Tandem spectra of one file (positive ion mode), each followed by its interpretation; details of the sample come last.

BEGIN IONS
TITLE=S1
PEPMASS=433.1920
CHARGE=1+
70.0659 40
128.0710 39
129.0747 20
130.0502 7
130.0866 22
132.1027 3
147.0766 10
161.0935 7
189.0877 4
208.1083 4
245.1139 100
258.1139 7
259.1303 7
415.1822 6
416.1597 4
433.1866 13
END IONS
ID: Fragments with one fitting formula: 147.0766 C5H11N2O3+, 130.0866 C6H12NO2+, 130.0502 C5H8NO3+, 128.0710 C6H10NO2+, 70.0659 C4H8N+. Possible markers: 70.0659 (proline immonium). Candidate ion formulas, none certain: C17H29N4O9+ 0.13. Retention time: 3.8 min.

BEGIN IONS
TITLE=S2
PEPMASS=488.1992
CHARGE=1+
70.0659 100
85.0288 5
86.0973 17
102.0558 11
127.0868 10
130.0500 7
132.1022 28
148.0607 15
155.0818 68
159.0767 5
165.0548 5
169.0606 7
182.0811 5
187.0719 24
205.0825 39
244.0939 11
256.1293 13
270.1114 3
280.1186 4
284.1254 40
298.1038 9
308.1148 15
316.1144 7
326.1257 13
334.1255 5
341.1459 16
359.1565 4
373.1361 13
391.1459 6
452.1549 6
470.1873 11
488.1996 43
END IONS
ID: Best ion formula, uncertain: C19H30N5O10+. Retention time: 3.8 min.
Fragment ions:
488.1996 C19H30N5O10+ (precursor)
373.1361 C14H21N4O8+ loss of C5H9NO2
359.1565 C14H23N4O7+ loss of C5H7NO3
334.1255 C12H20N3O8+ loss of C7H10N2O2
316.1144 C12H18N3O7+ loss of C7H12N2O3
298.1038 C12H16N3O6+ loss of C7H14N2O4
284.1254 C12H18N3O5+
280.1186 C14H18NO5+
244.0939 C9H14N3O5+
205.0825 C7H13N2O5+
187.0719 C7H11N2O4+
165.0548 C9H9O3+
159.0767 C6H11N2O3+
155.0818 C7H11N2O2+
148.0607 C5H10NO4+
132.1022 C6H14NO2+
130.0500 C5H8NO3+
127.0868 C6H11N2O+
102.0558 C4H8NO2+
86.0973 C5H12N+
85.0288 C4H5O2+
70.0659 C4H8N+

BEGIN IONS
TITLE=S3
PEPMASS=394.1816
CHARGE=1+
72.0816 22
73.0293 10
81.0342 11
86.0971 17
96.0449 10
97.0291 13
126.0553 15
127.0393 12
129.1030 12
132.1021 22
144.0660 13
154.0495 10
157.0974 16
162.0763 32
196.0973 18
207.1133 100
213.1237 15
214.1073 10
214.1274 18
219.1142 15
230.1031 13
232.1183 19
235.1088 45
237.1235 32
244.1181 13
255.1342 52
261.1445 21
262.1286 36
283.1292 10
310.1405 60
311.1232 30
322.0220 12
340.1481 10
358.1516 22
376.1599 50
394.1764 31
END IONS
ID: Fragments with one fitting formula: 144.0660 C6H10NO3+, 132.1021 C6H14NO2+, 129.1030 C6H13N2O+, 127.0393 C6H7O3+, 126.0553 C6H8NO2+, 97.0291 C5H5O2+, 96.0449 C5H6NO+, 86.0971 C5H12N+, 81.0342 C5H5O+, 73.0293 C3H5O2+, 72.0816 C4H10N+. Possible markers: 86.0971 (leucine or isoleucine immonium). Retention time: 3.8 min.

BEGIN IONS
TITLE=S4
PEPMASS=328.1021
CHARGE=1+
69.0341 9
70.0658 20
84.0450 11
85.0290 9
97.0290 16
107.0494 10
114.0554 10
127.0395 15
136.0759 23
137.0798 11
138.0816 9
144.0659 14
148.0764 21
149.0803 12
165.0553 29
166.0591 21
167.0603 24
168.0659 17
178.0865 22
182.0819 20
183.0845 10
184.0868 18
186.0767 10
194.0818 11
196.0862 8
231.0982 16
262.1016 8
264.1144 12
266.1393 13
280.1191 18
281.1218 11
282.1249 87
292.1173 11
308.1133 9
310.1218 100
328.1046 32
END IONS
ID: Fragments with one fitting formula: 168.0659 C8H10NO3+, 144.0659 C6H10NO3+, 136.0759 C8H10NO+, 127.0395 C6H7O3+, 114.0554 C5H8NO2+, 107.0494 C7H7O+, 97.0290 C5H5O2+, 85.0290 C4H5O2+, 84.0450 C4H6NO+, 70.0658 C4H8N+, 69.0341 C4H5O+. Possible markers: 136.0759 (tyrosine immonium), 70.0658 (proline immonium). Retention time: 3.8 min.

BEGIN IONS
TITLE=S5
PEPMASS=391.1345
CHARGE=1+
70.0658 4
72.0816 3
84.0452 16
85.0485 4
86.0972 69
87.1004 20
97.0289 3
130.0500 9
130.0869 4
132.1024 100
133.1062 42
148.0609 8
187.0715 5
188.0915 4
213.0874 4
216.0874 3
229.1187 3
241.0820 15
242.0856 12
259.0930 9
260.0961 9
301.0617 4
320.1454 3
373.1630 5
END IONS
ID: Fragments with one fitting formula: 132.1024 C6H14NO2+, 130.0500 C5H8NO3+, 86.0972 C5H12N+, 84.0452 C4H6NO+. Possible markers: 86.0972 (leucine or isoleucine immonium), 84.0452 (glutamate or glutamine fragment). Retention time: 3.8 min.

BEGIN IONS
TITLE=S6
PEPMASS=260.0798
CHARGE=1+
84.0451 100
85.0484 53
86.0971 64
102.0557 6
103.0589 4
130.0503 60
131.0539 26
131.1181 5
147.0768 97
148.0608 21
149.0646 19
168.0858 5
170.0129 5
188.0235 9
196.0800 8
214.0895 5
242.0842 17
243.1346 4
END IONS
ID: Fragments with one fitting formula: 147.0768 C5H11N2O3+, 130.0503 C5H8NO3+, 102.0557 C4H8NO2+, 86.0971 C5H12N+, 84.0451 C4H6NO+. Possible markers: 86.0971 (leucine or isoleucine immonium), 84.0451 (glutamate or glutamine fragment). Retention time: 3.8 min.

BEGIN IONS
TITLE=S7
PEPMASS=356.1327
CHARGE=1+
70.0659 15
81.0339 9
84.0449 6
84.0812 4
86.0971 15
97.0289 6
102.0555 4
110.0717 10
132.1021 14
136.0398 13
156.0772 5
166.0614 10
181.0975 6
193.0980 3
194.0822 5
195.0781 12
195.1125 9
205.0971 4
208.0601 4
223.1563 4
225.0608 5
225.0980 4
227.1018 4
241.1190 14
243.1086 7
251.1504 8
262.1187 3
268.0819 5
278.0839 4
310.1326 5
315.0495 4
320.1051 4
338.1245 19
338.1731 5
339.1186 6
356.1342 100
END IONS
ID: Losses from the precursor: H2O to 338.1245, C6H10O5 to 194.0822. Fragments with one fitting formula: 166.0614 C7H8N3O2+, 156.0772 C6H10N3O2+, 132.1021 C6H14NO2+, 110.0717 C5H8N3+, 102.0555 C4H8NO2+, 97.0289 C5H5O2+, 86.0971 C5H12N+, 84.0812 C5H10N+, 84.0449 C4H6NO+, 81.0339 C5H5O+, 70.0659 C4H8N+. Possible markers: 110.0717 (histidine immonium), 86.0971 (leucine or isoleucine immonium), 84.0812 (lysine or pipecolate immonium). Candidate ion formulas, none certain: C15H19N5NaO4+ 0.13. Retention time: 3.8 min.

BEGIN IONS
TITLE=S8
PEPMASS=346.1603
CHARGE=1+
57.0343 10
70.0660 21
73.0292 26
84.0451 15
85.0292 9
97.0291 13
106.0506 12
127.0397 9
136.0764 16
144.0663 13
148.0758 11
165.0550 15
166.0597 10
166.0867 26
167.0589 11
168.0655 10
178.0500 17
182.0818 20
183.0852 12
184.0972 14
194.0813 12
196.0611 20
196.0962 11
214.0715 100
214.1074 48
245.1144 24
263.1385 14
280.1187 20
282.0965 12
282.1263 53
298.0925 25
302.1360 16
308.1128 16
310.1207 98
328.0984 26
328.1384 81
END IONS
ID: Fragments with one fitting formula: 144.0663 C6H10NO3+, 136.0764 C8H10NO+, 127.0397 C6H7O3+, 106.0506 C3H8NO3+, 97.0291 C5H5O2+, 85.0292 C4H5O2+, 84.0451 C4H6NO+, 73.0292 C3H5O2+, 70.0660 C4H8N+, 57.0343 C3H5O+. Possible markers: 136.0764 (tyrosine immonium), 84.0451 (glutamate or glutamine fragment), 70.0660 (proline immonium). Retention time: 3.8 min.

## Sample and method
Source given for the study: cereal vinegar sediment (food)
Instrument: Q Exactive HF-X
Preparation in this study: 100 mg sediment extracted with 80% methanol containing 2-chlorophenylalanine, bead grinding, ultrasonication, centrifugation, 0.22 um filtration. Vanquish UHPLC, HSS T3 column, Q Exactive HF-X, positive mode, DDA HCD.
Material: cereal vinegar sediment
Method: positive mode, HSS T3, Q Exactive HF-X
Extract: 80% methanol
Study: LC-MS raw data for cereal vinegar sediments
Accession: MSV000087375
